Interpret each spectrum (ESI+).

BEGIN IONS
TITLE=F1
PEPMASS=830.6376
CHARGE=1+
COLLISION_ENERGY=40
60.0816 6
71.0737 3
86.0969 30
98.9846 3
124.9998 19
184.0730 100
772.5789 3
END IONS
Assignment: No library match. No formula scored well. Small ions: 86.0969 C5H12N+, 60.0816 C3H10N+. Elutes at 8.2 min.

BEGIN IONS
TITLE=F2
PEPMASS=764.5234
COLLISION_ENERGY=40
55.0552 32 C4H7+
57.0707 31 C4H9+
67.0550 58 C5H7+
69.0341 15 C4H5O+
69.0706 28 C5H9+
71.0860 22 C5H11+
79.0549 38 C6H7+
81.0705 50 C6H9+
86.0970 74 C5H12N+
91.0547 32 C7H7+
93.0705 24 C7H9+
95.0860 38 C7H11+
102.1282 19 C6H16N+
109.1015 16 C8H13+
146.9816 72 C2H5NaO4P+
184.0736 19
623.5024 100 C39H68NaO4+ (loss of C2H8NO4P)
705.4848 55
END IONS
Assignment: Best ion formula, uncertain: C41H76NNaO8P+. Likely class: Glycerophospholipids. The spectrum may be mixed. Elutes at 8.1 min.

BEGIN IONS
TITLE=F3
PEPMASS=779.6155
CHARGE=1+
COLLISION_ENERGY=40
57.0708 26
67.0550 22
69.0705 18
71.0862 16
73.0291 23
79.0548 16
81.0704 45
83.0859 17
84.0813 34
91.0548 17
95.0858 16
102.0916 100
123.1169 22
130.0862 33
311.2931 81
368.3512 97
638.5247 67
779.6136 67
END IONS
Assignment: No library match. No formula scored well. Small ions: 123.1169 C9H15+, 95.0858 C7H11+, 91.0548 C7H7+, 84.0813 C5H10N+, 83.0859 C6H11+, 81.0704 C6H9+, 79.0548 C6H7+, 73.0291 C3H5O2+, 71.0862 C5H11+, 69.0705 C5H9+, 67.0550 C5H7+, 57.0708 C4H9+. Elutes at 8.3 min.

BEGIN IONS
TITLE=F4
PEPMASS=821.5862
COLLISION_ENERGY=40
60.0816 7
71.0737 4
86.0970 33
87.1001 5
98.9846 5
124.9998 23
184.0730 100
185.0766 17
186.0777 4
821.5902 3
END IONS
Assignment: Ion C47H83NO8P+, likely [M+H]+ of C47H82NO8P; structure open. What was isolated is the M+1 isotope of that ion. Elutes at 8.0 min.

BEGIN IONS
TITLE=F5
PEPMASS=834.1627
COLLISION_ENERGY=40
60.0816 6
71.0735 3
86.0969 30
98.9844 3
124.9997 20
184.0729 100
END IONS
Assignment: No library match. No formula scored well. Small ions: 86.0969 C5H12N+, 60.0816 C3H10N+. The spectrum may be mixed. Elutes at 8.4 min.

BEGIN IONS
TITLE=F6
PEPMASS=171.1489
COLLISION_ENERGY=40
55.0551 5 C4H7+ (loss of C5H12N2O)
72.0451 11 C3H6NO+ (loss of C6H13N)
72.0815 8 C4H10N+ (loss of C5H9NO)
83.0860 2
89.0714 9 C3H9N2O+ (loss of C6H10)
100.1124 100 C6H14N+ (loss of C3H5NO)
128.1433 4 C8H18N+ (loss of HNCO)
171.1491 12 C9H19N2O+ (precursor)
END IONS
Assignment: Ion C9H19N2O+, likely [M+H]+ of C9H18N2O; structure open. The spectrum may be mixed. Elutes at 8.3 min.
Ranked candidates for C9H18N2O [M+H]+: 0.21 2-amino-N-cyclohexylpropanamide, CC(N)C(=O)NC1CCCCC1; 0.79 other

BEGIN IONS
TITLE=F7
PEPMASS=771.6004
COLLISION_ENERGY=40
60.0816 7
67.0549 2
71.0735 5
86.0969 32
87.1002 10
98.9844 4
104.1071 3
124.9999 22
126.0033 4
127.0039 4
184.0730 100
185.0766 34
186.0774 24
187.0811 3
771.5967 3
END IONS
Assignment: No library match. No formula scored well. Small ions: 86.0969 C5H12N+, 60.0816 C3H10N+. Elutes at 8.1 min.

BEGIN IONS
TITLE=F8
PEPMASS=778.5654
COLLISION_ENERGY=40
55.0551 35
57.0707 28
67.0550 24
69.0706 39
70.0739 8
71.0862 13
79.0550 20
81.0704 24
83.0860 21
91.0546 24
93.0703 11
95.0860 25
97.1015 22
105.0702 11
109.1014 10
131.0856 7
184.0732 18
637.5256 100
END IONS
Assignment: Best ion formula, uncertain: C45H79NO7P+. What was isolated is the M+2 isotope of that ion. The spectrum may be mixed. Elutes at 8.3 min.

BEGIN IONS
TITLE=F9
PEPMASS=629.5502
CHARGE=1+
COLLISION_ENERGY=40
55.0550 20 C4H7+
57.0707 45 C4H9+
67.0550 60 C5H7+
69.0705 20 C5H9+
71.0862 20 C5H11+
79.0548 37 C6H7+
81.0704 54 C6H9+
83.0859 10 C6H11+
85.1018 11 C6H13+
91.0548 24 C7H7+
93.0702 45 C7H9+
95.0861 33 C7H11+
105.0703 11 C8H9+
107.0858 23 C8H11+
109.1017 16 C8H13+
121.1011 16 C9H13+
341.3042 49 C21H41O3+
629.5489 100 C41H73O4+ (precursor)
END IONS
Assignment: Best ion formula, uncertain: C41H73O4+. Elutes at 8.2 min.

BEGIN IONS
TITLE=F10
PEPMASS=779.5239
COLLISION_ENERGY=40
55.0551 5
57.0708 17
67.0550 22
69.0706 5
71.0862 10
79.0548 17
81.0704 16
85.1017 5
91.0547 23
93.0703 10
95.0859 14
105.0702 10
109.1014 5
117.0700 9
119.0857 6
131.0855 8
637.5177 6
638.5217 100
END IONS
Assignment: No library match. No formula scored well. Small ions: 131.0855 C10H11+, 119.0857 C9H11+, 117.0700 C9H9+, 105.0702 C8H9+, 95.0859 C7H11+, 93.0703 C7H9+, 91.0547 C7H7+, 85.1017 C6H13+, 81.0704 C6H9+, 79.0548 C6H7+, 71.0862 C5H11+, 69.0706 C5H9+, 67.0550 C5H7+, 57.0708 C4H9+, 55.0551 C4H7+. The spectrum may be mixed. Elutes at 8.0 min.

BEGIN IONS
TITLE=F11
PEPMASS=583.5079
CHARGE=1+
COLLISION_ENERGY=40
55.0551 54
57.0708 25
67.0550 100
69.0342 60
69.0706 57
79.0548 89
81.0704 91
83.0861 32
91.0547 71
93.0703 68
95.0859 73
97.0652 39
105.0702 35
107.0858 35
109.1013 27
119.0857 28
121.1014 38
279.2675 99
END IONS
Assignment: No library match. Ranked ion formulas (unconfirmed): C39H67O3+, score 0.87. Top candidate: [M+H]+ of C39H66O3. Under C39H67O3+: fragment formulas: 279.2675 C19H35O+, 121.1014 C9H13+, 119.0857 C9H11+, 109.1013 C8H13+, 107.0858 C8H11+, 105.0702 C8H9+, 97.0652 C6H9O+, 95.0859 C7H11+, 93.0703 C7H9+, 91.0547 C7H7+, 83.0861 C6H11+, 81.0704 C6H9+, 79.0548 C6H7+, 69.0706 C5H9+, 69.0342 C4H5O+, 67.0550 C5H7+, 57.0708 C4H9+, 55.0551 C4H7+. Elutes at 8.3 min.

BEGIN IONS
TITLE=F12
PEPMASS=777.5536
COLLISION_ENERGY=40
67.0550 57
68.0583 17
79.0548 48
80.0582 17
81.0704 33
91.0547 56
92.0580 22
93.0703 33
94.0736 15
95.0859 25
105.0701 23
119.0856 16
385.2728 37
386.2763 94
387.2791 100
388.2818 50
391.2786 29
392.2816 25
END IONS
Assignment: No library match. No formula scored well. Small ions: 119.0856 C9H11+, 105.0701 C8H9+, 95.0859 C7H11+, 93.0703 C7H9+, 91.0547 C7H7+, 81.0704 C6H9+, 79.0548 C6H7+, 67.0550 C5H7+. Elutes at 7.9 min.

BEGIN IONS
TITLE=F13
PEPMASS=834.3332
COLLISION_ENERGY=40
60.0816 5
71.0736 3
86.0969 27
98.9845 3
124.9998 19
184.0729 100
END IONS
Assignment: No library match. No formula scored well. Small ions: 86.0969 C5H12N+, 60.0816 C3H10N+. The spectrum may be mixed. Elutes at 8.4 min.

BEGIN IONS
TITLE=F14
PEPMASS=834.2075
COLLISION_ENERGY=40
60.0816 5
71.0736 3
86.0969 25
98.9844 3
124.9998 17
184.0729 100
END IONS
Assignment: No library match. No formula scored well. Small ions: 86.0969 C5H12N+, 60.0816 C3H10N+. The spectrum may be mixed. Elutes at 8.4 min.

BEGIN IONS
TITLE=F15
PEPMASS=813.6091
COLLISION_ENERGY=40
60.0816 7 C3H10N+
71.0737 5
86.0969 34 C5H12N+
87.1002 9
98.9846 5 H4O4P+
104.1071 2
124.9998 26 C2H6O4P+
126.0031 3
127.0040 5
184.0730 100
185.0766 30
186.0774 23
187.0813 2
628.5354 5
813.6031 3
END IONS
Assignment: Best ion formula, uncertain: C45H86N2O8P+. Elutes at 7.9 min.

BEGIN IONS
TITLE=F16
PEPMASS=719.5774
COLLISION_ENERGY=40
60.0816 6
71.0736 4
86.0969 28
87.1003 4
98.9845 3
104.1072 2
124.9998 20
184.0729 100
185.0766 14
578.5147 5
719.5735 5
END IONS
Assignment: Lipid PC O-32:1 (C40H80NO7P, [M+H]+); chains and positions are not fixed. What was isolated is the M+1 isotope of that ion. Elutes at 7.8 min.

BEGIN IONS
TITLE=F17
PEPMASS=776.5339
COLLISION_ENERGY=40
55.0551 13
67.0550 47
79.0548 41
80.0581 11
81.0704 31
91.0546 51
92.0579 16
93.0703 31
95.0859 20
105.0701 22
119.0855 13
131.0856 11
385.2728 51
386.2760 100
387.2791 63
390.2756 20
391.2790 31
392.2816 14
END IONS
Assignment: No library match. No formula scored well. Small ions: 131.0856 C10H11+, 119.0855 C9H11+, 105.0701 C8H9+, 95.0859 C7H11+, 93.0703 C7H9+, 91.0546 C7H7+, 81.0704 C6H9+, 79.0548 C6H7+, 67.0550 C5H7+, 55.0551 C4H7+. The spectrum may be mixed. Elutes at 8.0 min.

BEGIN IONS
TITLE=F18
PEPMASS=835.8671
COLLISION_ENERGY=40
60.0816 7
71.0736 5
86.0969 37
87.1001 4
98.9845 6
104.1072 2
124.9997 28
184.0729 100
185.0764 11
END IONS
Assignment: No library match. No formula scored well. Small ions: 86.0969 C5H12N+, 60.0816 C3H10N+. The spectrum may be mixed. Elutes at 8.4 min.

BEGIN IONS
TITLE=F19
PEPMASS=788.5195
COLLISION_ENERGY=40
55.0550 17 C4H7+
57.0707 21 C4H9+
67.0549 43 C5H7+
69.0707 16 C5H9+
71.0862 23 C5H11+
79.0548 20 C6H7+
81.0704 45 C6H9+
86.0968 34 C5H12N+
91.0546 31 C7H7+
95.0859 35 C7H11+
120.9661 69
124.9997 25
164.0081 59 C2H8NNaO4P+
184.0729 100
603.5314 75
647.5000 70
745.4762 27 C41H71NaO8P+ (loss of C2H5N)
788.5118 27
END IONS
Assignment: Best ion formula, uncertain: C43H76NNaO8P+. A better scan would help confirm this. Elutes at 8.2 min.

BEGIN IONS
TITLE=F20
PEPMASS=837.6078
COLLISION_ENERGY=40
60.0815 8 C3H10N+
67.0549 4
71.0736 4
79.0548 4 C6H7+
81.0704 3
86.0970 35 C5H12N+
87.1004 7
91.0546 6 C7H7+
93.0702 3
98.9845 5 H4O4P+
124.9998 25 C2H6O4P+
126.0030 3
127.0040 5
184.0730 100
185.0766 31
186.0773 19
652.5369 20
837.6022 5
END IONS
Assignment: Best ion formula, uncertain: C47H86N2O8P+. Elutes at 7.9 min.

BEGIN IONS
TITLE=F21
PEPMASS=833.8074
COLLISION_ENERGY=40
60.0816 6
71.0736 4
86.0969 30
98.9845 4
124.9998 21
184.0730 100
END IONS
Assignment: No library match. No formula scored well. Small ions: 86.0969 C5H12N+, 60.0816 C3H10N+. The spectrum may be mixed. Elutes at 8.4 min.

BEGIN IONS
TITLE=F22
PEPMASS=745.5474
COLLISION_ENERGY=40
55.0550 16 C4H7+
67.0550 36 C5H7+
68.0583 11
69.0706 19 C5H9+
79.0548 10 C6H7+
81.0704 34 C6H9+
82.0738 11
83.0862 11 C6H11+
86.0970 16 C5H12N+
93.0703 13 C7H9+
95.0859 24 C7H11+
96.0892 12
124.9998 14 C2H6O4P+
184.0730 63
185.0769 16
602.5229 22
603.5234 18
604.5277 100
END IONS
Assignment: Best ion formula, uncertain: C40H78N2O8P+. Elutes at 7.8 min.

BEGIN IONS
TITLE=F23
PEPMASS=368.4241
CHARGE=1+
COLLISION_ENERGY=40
54.9650 2
56.0560 3
57.0706 6 C4H9+
60.0405 3
60.0815 7 C3H10N+
144.9652 3
200.2374 4 C13H30N+ (loss of C12H24)
238.0753 3
368.4236 100 C25H54N+ (precursor)
END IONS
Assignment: Best ion formula, uncertain: C25H54N+. Elutes at 8.1 min.
Ranked candidates for C25H54N [M]+: 0.17 docosyl(trimethyl)azanium, CCCCCCCCCCCCCCCCCCCCCC[N+](C)(C)C; 0.05 methyltrioctylammonium, CCCCCCCC[N+](C)(CCCCCCCC)CCCCCCCC; 0.78 other

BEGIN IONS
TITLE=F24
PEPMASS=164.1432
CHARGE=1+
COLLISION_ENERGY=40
103.1160 1
106.0373 1
119.0854 2 C9H11+ (loss of C2H7N)
121.1015 1 C9H13+ (loss of C2H5N)
128.9494 1
135.1042 5 C9H13N+•
145.8287 1
149.1196 8 C10H15N+•
151.0032 1
164.1431 100 C11H18N+ (precursor)
END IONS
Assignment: Ion C11H18N+, likely [M+H]+ of C11H17N; structure open. Elutes at 8.2 min.

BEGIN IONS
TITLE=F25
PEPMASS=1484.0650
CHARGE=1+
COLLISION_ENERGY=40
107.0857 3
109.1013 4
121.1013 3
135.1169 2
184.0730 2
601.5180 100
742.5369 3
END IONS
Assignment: The ion is C82H153N2O16P2+. This ion alone may not settle the call. Some main peaks are unassigned, so the spectrum may be mixed. Elutes at 7.9 min.

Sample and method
Species: Mus musculus
Mass spectrometer: Thermo Q Exactive Plus Orbitrap
Genotype: Fgf21 floxed control (wild type)
Time: 2 weeks post-surgery
Method: positive ion mode, reversed phase C18
Treatment: transverse aortic constriction
Material: heart
Sample: sample source: Heart
Project: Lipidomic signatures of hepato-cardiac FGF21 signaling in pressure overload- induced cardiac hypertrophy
